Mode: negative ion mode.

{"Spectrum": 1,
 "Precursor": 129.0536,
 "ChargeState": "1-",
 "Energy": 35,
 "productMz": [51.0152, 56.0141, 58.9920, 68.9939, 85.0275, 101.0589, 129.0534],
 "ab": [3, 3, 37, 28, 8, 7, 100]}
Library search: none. Formula: undetermined. Mass differences fit CO to 101.0589. Small ions: 56.0141 C2H2NO-. Elutes at 2.0 min.

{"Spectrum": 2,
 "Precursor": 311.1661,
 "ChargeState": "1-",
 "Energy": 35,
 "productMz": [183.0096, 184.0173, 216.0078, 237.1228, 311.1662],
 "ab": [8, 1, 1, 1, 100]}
The ion is C17H27O3S-. This scan alone may not settle the call. Elutes at 1.9 min.

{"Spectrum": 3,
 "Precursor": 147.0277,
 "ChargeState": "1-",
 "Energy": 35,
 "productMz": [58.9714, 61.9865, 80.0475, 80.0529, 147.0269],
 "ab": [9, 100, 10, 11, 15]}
Reads as inorganic or metal-containing ion. The spectrum may be mixed. Elutes at 1.2 min.

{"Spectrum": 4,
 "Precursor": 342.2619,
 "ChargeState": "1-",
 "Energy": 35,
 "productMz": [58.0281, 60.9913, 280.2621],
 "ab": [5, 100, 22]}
Ion formula probably C19H36NO4-. Another ion of the same compound would help confirm this. Some main peaks are unassigned, so the spectrum may be mixed. Elutes at 1.6 min.

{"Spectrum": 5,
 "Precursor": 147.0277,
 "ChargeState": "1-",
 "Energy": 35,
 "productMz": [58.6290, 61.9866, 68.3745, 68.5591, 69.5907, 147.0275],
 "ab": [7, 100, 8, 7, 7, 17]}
Reads as inorganic or metal-containing ion. This scan alone may not settle the call. The spectrum may be mixed. Elutes at 0.8 min.

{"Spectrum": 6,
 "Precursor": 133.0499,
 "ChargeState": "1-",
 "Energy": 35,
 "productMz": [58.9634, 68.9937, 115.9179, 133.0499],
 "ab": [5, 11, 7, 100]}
Ion formula probably C5H9O4-. Elutes at 0.5 min.

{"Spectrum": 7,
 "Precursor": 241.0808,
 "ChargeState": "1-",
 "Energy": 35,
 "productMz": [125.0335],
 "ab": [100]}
Likely Thymidine, Cc1cn(C2CC(O)C(CO)O2)c(=O)[nH]c1=O (C10H14N2O5, [M-H]-). Elutes at 2.4 min.
Structure candidates for C10H14N2O5 [M-H]-, most likely first: Thymidine, Cc1cn(C2CC(O)C(CO)O2)c(=O)[nH]c1=O (0.75) | something else (0.25)

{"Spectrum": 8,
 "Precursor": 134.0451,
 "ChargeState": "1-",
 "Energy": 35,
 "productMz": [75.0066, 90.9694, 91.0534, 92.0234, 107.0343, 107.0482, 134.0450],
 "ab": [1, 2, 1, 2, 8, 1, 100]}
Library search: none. Candidate ion formulas, none certain: C4H8NO4- (score 0.25, explains 32%). Mass differences fit HCN to 107.0343. Small ions: 107.0343 C3H7O4-. Elutes at 2.3 min.

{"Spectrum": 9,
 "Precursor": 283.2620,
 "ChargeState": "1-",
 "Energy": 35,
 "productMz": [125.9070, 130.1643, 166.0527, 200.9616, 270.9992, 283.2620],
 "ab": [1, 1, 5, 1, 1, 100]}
Ion formula probably C18H35O2-. Elutes at 0.7 min.

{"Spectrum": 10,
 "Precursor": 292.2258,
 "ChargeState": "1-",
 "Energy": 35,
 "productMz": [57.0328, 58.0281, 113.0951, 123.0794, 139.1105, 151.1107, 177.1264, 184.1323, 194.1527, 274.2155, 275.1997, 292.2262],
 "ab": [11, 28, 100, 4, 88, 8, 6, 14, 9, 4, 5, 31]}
The ion is C18H30NO2-. Some main peaks are unassigned, so the spectrum may be mixed. Elutes at 1.6 min.

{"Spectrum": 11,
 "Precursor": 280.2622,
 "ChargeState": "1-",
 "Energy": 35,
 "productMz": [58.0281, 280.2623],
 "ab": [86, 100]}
The ion is C18H34NO-. Elutes at 2.3 min.

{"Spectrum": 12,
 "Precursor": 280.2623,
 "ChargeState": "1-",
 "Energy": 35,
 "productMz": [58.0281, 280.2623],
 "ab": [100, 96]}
Ion formula probably C18H34NO-. Some main peaks are unassigned, so the spectrum may be mixed. Elutes at 2.7 min.

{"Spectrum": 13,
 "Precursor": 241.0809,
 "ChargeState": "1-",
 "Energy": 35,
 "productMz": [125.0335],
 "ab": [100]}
Ion formula probably C10H13N2O5-. Elutes at 2.8 min.
Structure candidates for C10H14N2O5 [M-H]-, most likely first: Thymidine, Cc1cn(C2CC(O)C(CO)O2)c(=O)[nH]c1=O (0.32) | something else (0.68)

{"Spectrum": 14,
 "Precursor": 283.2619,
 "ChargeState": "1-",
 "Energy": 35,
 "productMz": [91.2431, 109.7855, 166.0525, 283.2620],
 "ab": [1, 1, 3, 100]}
The ion is C18H35O2-. This scan alone may not settle the call. Elutes at 1.1 min.

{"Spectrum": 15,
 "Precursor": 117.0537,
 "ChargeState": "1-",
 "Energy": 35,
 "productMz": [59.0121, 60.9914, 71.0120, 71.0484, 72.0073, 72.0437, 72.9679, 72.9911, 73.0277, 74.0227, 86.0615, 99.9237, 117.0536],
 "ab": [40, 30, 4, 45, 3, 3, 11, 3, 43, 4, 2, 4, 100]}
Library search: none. Formula: undetermined. Mass differences fit CH2O2 to 71.0484, C4H8 to 60.9914. Elutes at 2.8 min.

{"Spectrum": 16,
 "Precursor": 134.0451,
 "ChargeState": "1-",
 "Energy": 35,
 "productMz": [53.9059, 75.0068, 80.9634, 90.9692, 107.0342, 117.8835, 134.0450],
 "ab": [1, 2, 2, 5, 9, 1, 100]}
The ion is C4H8NO4-. This scan alone may not settle the call. Elutes at 2.7 min.

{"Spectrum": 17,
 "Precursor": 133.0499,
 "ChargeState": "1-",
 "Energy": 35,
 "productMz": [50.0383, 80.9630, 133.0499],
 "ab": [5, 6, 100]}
The ion is C5H9O4-. This scan alone may not settle the call. Elutes at 1.3 min.

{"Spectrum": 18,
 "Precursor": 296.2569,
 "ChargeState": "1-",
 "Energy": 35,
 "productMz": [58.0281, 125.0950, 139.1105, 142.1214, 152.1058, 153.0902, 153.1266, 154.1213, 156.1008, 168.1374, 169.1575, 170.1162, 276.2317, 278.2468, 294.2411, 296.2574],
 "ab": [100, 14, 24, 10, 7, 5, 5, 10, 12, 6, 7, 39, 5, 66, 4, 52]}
The ion is C18H34NO2-. Some main peaks are unassigned, so the spectrum may be mixed. Elutes at 1.6 min.

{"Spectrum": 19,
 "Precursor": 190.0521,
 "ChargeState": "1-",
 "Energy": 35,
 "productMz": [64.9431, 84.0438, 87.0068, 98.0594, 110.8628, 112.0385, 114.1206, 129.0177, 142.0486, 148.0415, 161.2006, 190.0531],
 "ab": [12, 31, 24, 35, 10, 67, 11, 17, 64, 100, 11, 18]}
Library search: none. Formula: undetermined. Mass differences fit C2H2O to 148.0415, CH4S to 142.0486. Elutes at 2.8 min.

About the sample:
Sample origin: Mus musculus
Mass spectrometer: Thermo Q Exactive Orbitrap
Health: normal pregnancy (euglycemic)
Material: fetal brain
Genotype: wild type dam
Treatment: 13C-glucose infusion of dam for 3 hours
Time: embryonic day 18
Title: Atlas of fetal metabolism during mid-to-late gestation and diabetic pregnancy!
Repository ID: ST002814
